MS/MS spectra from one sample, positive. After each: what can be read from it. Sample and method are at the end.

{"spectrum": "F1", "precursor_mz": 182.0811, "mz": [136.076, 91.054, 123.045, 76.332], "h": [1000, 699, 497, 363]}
Ion C9H12NO3+, likely [M+H]+ of C9H11NO3; structure open. Estimated probability 0.88. Elutes at 12.6 min. Collision energy 50.
Peak formulas, by exact mass: 91.054: C7H7+ (C2H5NO3 lost) | 123.045: C7H7O2+ (C2H5NO lost) | 136.076: C8H10NO+ (CH2O2 lost)
Candidates for C9H11NO3 [M+H]+, with the chance of each: Tyrosine, NC(Cc1ccc(O)cc1)C(=O)O, p=0.37 | 3-Hydroxyphenylalanine, NC(Cc1cccc(O)c1)C(=O)O, p=0.07 | o-Tyrosine, NC(Cc1ccccc1O)C(=O)O, p=0.04 | not listed, p=0.52

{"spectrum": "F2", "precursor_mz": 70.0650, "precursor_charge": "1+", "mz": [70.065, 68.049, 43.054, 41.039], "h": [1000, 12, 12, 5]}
The ion is C4H8N+. Estimated probability 0.99. Elutes at 12.7 min. Collision energy 50.
Peak formulas, by exact mass: 41.039: C3H5+ (CH3N lost) | 43.054: C3H7+ (HCN lost) | 70.065: precursor

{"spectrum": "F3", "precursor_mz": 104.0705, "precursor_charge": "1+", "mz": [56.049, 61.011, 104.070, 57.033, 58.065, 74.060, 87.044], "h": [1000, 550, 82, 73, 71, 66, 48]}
Ion C4H10NO2+, likely [M+H]+ of C4H9NO2; structure open. Estimated probability 0.86. Elutes at 12.7 min. Collision energy 50.
Peak formulas, by exact mass: 56.049: C3H6N+ (CH4O2 lost) | 57.033: C3H5O+ (CH5NO lost) | 58.065: C3H8N+ (CH2O2 lost) | 74.060: C3H8NO+ (CH2O lost) | 87.044: C4H7O2+ (NH3 lost) | 104.070: precursor
Candidates for C4H9NO2 [M+H]+, with the chance of each: (3-aminooxetan-3-yl)methanol, NC1(CO)COC1, p=0.11 | not listed, p=0.89

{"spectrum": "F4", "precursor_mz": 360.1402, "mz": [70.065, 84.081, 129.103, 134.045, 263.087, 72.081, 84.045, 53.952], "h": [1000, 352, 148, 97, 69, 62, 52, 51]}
[M+H]+ of C14H21N3O8; a weak lead is Pro-Glu-Asp, O=C(O)CCC(NC(=O)C1CCCN1)C(=O)NC(CC(=O)O)C(=O)O or something close to it. Estimated probability 0.52. Elutes at 12.6 min. Collision energy 50.
Peak formulas, by exact mass: 70.065: C4H8N+ | 72.081: C4H10N+ | 84.045: C4H6NO+ | 84.081: C5H10N+ | 129.103: C6H13N2O+ | 134.045: C4H8NO4+ | 263.087: C9H15N2O7+ (C5H7NO lost)

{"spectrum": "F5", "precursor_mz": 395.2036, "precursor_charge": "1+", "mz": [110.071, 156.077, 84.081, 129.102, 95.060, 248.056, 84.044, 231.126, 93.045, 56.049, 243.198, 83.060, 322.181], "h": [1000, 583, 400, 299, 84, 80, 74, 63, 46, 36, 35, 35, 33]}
Ion C17H27N6O5+, likely [M+H-H2O]+ of C17H28N6O6; structure open. Estimated probability 0.84. Elutes at 12.7 min. Collision energy 50.
Peak formulas, by exact mass: 84.044: C4H6NO+ | 84.081: C5H10N+ | 93.045: C5H5N2+ | 95.060: C5H7N2+ | 110.071: C5H8N3+ | 129.102: C6H13N2O+ | 156.077: C6H10N3O2+
Candidates for C17H26N6O5 [M+H]+, with the chance of each: NCCCCC(NC(=O)C1CCC(=O)N1)C(=O)NC(Cc1cnc[nH]1)C(=O)O (in silico), p=0.09 | PyroGlu-His-Lys, NCCCCC(NC(=O)C(Cc1cnc[nH]1)NC(=O)C1CCC(=O)N1)C(=O)O, p=0.03 | not listed, p=0.88

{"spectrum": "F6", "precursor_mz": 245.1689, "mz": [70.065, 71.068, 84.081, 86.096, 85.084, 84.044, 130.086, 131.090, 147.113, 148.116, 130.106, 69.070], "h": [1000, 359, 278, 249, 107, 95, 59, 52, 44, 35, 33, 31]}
Ion C11H22N3O3+, likely [M+H]+ of C11H21N3O3; structure open. Likely class: Carboxylic acids and derivatives. The selected precursor is its M+1 isotope peak. Estimated probability 0.84. The spectrum may be mixed. Elutes at 12.7 min. Collision energy 50.

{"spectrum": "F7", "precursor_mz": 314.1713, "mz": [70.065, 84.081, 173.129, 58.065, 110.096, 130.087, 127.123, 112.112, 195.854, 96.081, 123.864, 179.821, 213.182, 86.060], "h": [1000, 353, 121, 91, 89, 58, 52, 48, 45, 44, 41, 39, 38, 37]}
Ion C14H24N3O5+, likely [M+H]+ of C14H23N3O5; structure open. Estimated probability 0.76. Elutes at 12.6 min. Collision energy 50.
Peak formulas, by exact mass: 58.065: C3H8N+ | 70.065: C4H8N+ | 84.081: C5H10N+ | 96.081: C6H10N+ | 110.096: C7H12N+ | 112.112: C7H14N+ | 127.123: C7H15N2+ | 130.087: C6H12NO2+ | 173.129: C8H17N2O2+

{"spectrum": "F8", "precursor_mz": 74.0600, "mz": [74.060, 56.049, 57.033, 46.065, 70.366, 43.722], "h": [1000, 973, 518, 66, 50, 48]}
Ion C3H8NO+, likely [M+H]+ of C3H7NO; structure open. Estimated probability 0.89. Elutes at 12.6 min. Collision energy 50.
Peak formulas, by exact mass: 46.065: C2H8N+ (CO lost) | 56.049: C3H6N+ (H2O lost) | 57.033: C3H5O+ (NH3 lost) | 74.060: precursor
Candidates for C3H7NO [M+H]+, with the chance of each: Aminoacetone, CC(=O)CN, p=0.39 | Propanamide, CCC(N)=O, p=0.09 | 2-aminoprop-2-en-1-ol, C=C(N)CO, p=0.03 | not listed, p=0.49

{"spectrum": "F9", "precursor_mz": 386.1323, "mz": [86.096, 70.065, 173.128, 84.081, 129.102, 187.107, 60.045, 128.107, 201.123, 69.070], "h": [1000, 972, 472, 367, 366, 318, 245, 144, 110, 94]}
Ion C12H25N3O9P+, likely [M+H]+ of C12H24N3O9P; structure open. Estimated probability 0.76. The spectrum may be mixed. Elutes at 12.7 min. Collision energy 50.
Peak formulas, by exact mass: 60.045: C2H6NO+ | 69.070: C5H9+ | 70.065: C4H8N+ | 84.081: C5H10N+ | 86.096: C5H12N+ | 128.107: C7H14NO+ | 129.102: C6H13N2O+ | 173.128: C8H17N2O2+ | 187.107: C8H15N2O3+ | 201.123: C9H17N2O3+
Candidates for C12H24N3O9P [M+H]+, with the chance of each: CC(C)CC(NC(=O)C(N)CO)C(=O)NC(COP(=O)(O)O)C(=O)O (in silico), p=0.07 | CCC(C)C(NC(=O)C(N)CO)C(=O)NC(COP(=O)(O)O)C(=O)O (in silico), p=0.04 | not listed, p=0.89

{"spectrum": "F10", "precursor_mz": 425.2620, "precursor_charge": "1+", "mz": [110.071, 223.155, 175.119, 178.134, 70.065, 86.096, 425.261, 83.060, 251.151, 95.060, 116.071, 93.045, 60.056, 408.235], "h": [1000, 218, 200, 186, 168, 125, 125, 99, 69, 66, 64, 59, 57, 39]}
[M+H]+ of C18H32N8O4; a weak lead is CC(C)CC(NC(=O)C(N)Cc1cnc[nH]1)C(=O)NC(CCCN=C(N)N)C(=O)O or something close to it. Estimated probability 0.53. Elutes at 12.7 min. Collision energy 50.
Peak formulas, by exact mass: 70.065: C4H8N+ | 83.060: C4H7N2+ | 86.096: C5H12N+ | 93.045: C5H5N2+ | 95.060: C5H7N2+ | 110.071: C5H8N3+ | 116.071: C5H10NO2+ | 175.119: C6H15N4O2+ | 178.134: C10H16N3+ | 223.155: C11H19N4O+ | 425.261: precursor
Candidates for C18H32N8O4 [M+H]+, with the chance of each: CC(C)CC(NC(=O)C(N)Cc1cnc[nH]1)C(=O)NC(CCCN=C(N)N)C(=O)O, p=0.17 | histidylisoleucylarginine, CCC(C)C(NC(=O)C(N)Cc1cnc[nH]1)C(=O)NC(CCCN=C(N)N)C(=O)O, p=0.11 | not listed, p=0.72

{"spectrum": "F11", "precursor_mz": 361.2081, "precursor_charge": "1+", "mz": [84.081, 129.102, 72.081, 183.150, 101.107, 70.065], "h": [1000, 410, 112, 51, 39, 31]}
[M+H]+ of C15H28N4O6; a weak lead is Lys-Val-Asp, CC(C)C(NC(=O)C(N)CCCCN)C(=O)NC(CC(=O)O)C(=O)O or something close to it. Estimated probability 0.52. Elutes at 12.7 min. Collision energy 50.
Peak formulas, by exact mass: 72.081: C4H10N+ | 84.081: C5H10N+ | 129.102: C6H13N2O+ | 183.150: C10H19N2O+
Candidates for C15H28N4O6 [M+H]+, with the chance of each: Lys-Val-Asp, CC(C)C(NC(=O)C(N)CCCCN)C(=O)NC(CC(=O)O)C(=O)O, p=0.46 | not listed, p=0.54

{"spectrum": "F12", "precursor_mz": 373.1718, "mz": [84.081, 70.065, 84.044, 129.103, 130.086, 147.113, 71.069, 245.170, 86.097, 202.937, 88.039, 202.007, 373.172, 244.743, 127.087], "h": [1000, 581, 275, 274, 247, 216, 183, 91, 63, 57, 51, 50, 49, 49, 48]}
Ion C15H25N4O7+, likely [M+H]+ of C15H24N4O7; structure open. Estimated probability 0.87. Elutes at 12.6 min. Collision energy 50.
Peak formulas, by exact mass: 70.065: C4H8N+ | 84.044: C4H6NO+ | 84.081: C5H10N+ | 86.097: C5H12N+ | 88.039: C3H6NO2+ | 127.087: C6H11N2O+ | 129.103: C6H13N2O+ | 130.086: C6H12NO2+ | 147.113: C6H15N2O2+ | 373.172: precursor
Candidates for C15H24N4O7 [M+H]+, with the chance of each: PyroGlu-Asp-Lys, NCCCCC(NC(=O)C(CC(=O)O)NC(=O)C1CCC(=O)N1)C(=O)O, p=0.17 | not listed, p=0.83

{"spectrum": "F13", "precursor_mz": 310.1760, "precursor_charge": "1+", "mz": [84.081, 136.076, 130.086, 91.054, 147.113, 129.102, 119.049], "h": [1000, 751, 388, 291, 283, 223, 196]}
Likely tyrosyllysine, NCCCCC(NC(=O)C(N)Cc1ccc(O)cc1)C(=O)O or a close isomer (C15H23N3O4, [M+H]+). Likely class: Carboxylic acids and derivatives. Estimated probability 0.73. Elutes at 12.7 min. Collision energy 50.
Peak formulas, by exact mass: 84.081: C5H10N+ | 91.054: C7H7+ | 119.049: C8H7O+ | 129.102: C6H13N2O+ | 130.086: C6H12NO2+ | 136.076: C8H10NO+ | 147.113: C6H15N2O2+
Candidates for C15H23N3O4 [M+H]+, with the chance of each: tyrosyllysine, NCCCCC(NC(=O)C(N)Cc1ccc(O)cc1)C(=O)O, p=0.73 | not listed, p=0.27

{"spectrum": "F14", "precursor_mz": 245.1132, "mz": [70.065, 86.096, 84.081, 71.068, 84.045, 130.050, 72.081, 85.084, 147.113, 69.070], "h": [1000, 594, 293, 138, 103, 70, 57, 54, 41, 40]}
[M+H]+ of C10H16N2O5; a weak lead is Prolylglutamic acid, O=C(O)CCC(NC(=O)C1CCCN1)C(=O)O or something close to it. Estimated probability 0.61. The spectrum may be mixed. Elutes at 12.7 min. Collision energy 50.
Peak formulas, by exact mass: 70.065: C4H8N+ | 72.081: C4H10N+ | 84.045: C4H6NO+ | 84.081: C5H10N+ | 86.096: C5H12N+ | 130.050: C5H8NO3+ | 147.113: C6H15N2O2+ (C4H2O3 lost)
Candidates for C10H16N2O5 [M+H]+, with the chance of each: Prolylglutamic acid, O=C(O)CCC(NC(=O)C1CCCN1)C(=O)O, p=0.61 | not listed, p=0.39

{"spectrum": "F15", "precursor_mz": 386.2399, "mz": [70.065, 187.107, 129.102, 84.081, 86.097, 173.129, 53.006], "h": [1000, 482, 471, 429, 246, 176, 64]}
Ion C17H32N5O5+, likely [M+H]+ of C17H31N5O5; structure open. Estimated probability 0.89. Elutes at 12.7 min. Collision energy 50.
Peak formulas, by exact mass: 70.065: C4H8N+ | 84.081: C5H10N+ | 86.097: C5H12N+ | 129.102: C6H13N2O+ | 173.129: C8H17N2O2+ | 187.107: C8H15N2O3+
Candidates for C17H31N5O5 [M+H]+, with the chance of each: CC(N)C(=O)NC(CCCCN)C(=O)N1CCCC1C(=O)NC(C)C(=O)O (in silico), p=0.07 | CC(NC(=O)C1CCCN1C(=O)C(C)NC(=O)C(N)CCCCN)C(=O)O (in silico), p=0.03 | not listed, p=0.90

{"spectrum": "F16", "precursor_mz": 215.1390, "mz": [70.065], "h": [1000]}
Likely H-Pro-Val-OH, CC(C)C(NC(=O)C1CCCN1)C(=O)O or a close isomer (C10H18N2O3, [M+H]+). Likely class: Carboxylic acids and derivatives. Estimated probability 0.78. Elutes at 12.7 min. Collision energy 50.
Peak formulas, by exact mass: 70.065: C4H8N+
Candidates for C10H18N2O3 [M+H]+, with the chance of each: H-Pro-Val-OH, CC(C)C(NC(=O)C1CCCN1)C(=O)O, p=0.78 | not listed, p=0.22

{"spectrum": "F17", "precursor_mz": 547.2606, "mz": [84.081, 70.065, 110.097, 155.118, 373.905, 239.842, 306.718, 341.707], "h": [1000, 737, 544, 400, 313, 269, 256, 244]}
Ranked ion formulas (unconfirmed): C23H39N4O11+, score 0.18. Small ions: 155.118 C8H15N2O+, 110.097 C7H12N+, 84.081 C5H10N+, 70.065 C4H8N+. Commonly read as 84.081 (lysine or pipecolate immonium), 70.065 (proline immonium), though other structures fit. Elutes at 12.6 min. Collision energy 50.

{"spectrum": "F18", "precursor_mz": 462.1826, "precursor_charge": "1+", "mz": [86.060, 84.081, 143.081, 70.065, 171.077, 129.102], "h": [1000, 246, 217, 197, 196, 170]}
Best ion formula, uncertain: C17H28N5O10+. Estimated probability 0.51. Elutes at 12.7 min. Collision energy 50.
Peak formulas, by exact mass: 70.065: C4H8N+ | 84.081: C5H10N+ | 86.060: C4H8NO+ | 129.102: C6H13N2O+ | 143.081: C6H11N2O2+ | 171.077: C7H11N2O3+

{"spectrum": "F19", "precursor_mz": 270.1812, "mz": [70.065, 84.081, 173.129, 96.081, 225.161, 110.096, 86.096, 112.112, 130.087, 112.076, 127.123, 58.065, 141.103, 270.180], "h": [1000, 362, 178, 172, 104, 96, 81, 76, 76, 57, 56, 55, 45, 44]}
Best ion formula, uncertain: C13H24N3O3+. Estimated probability 0.70. Elutes at 12.7 min. Collision energy 50.
Peak formulas, by exact mass: 58.065: C3H8N+ | 70.065: C4H8N+ | 84.081: C5H10N+ | 86.096: C5H12N+ | 96.081: C6H10N+ | 110.096: C7H12N+ | 112.076: C6H10NO+ | 112.112: C7H14N+ | 127.123: C7H15N2+ | 130.087: C6H12NO2+ | 141.103: C7H13N2O+ | 173.129: C8H17N2O2+ (C5H7NO lost) | 270.180: precursor

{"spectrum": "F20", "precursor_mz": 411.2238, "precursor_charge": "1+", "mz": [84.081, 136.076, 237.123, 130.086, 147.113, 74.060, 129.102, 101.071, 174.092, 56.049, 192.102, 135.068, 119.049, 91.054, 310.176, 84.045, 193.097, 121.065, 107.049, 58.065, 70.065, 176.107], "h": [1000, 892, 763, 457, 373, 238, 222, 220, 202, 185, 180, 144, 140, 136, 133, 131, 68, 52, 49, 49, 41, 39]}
Likely Thr-Tyr-Lys, CC(O)C(N)C(=O)NC(Cc1ccc(O)cc1)C(=O)NC(CCCCN)C(=O)O or a close isomer (C19H30N4O6, [M+H]+). Likely class: Polypeptides. Estimated probability 0.74. Elutes at 12.7 min. Collision energy 50.
Peak formulas, by exact mass: 56.049: C3H6N+ | 58.065: C3H8N+ | 70.065: C4H8N+ | 74.060: C3H8NO+ | 84.045: C4H6NO+ | 84.081: C5H10N+ | 91.054: C7H7+ | 101.071: C4H9N2O+ | 107.049: C7H7O+ | 119.049: C8H7O+ | 121.065: C8H9O+ | 129.102: C6H13N2O+ | 130.086: C6H12NO2+ | 135.068: C8H9NO+• | 136.076: C8H10NO+ | 147.113: C6H15N2O2+ | 174.092: C11H12NO+ | 192.102: C11H14NO2+ | 193.097: C10H13N2O2+ | 237.123: C12H17N2O3+ | 310.176: C15H24N3O4+
Candidates for C19H30N4O6 [M+H]+, with the chance of each: Thr-Tyr-Lys, CC(O)C(N)C(=O)NC(Cc1ccc(O)cc1)C(=O)NC(CCCCN)C(=O)O, p=0.74 | not listed, p=0.26

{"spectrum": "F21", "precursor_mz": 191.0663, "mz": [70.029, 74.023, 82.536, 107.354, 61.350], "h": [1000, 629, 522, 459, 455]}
The ion is C6H11N2O5+. Estimated probability 0.99. Elutes at 12.6 min. Collision energy 50.
Peak formulas, by exact mass: 70.029: C3H4NO+ | 74.023: C2H4NO2+

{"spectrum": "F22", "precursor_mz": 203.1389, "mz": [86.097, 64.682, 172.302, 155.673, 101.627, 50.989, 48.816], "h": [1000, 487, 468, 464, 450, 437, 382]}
The ion is C9H19N2O3+. This scan alone may not settle the call. Some main peaks are unassigned, so the spectrum may be mixed. Elutes at 12.6 min. Collision energy 50.

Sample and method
Instrument: Thermo Orbitrap Exploris 240
This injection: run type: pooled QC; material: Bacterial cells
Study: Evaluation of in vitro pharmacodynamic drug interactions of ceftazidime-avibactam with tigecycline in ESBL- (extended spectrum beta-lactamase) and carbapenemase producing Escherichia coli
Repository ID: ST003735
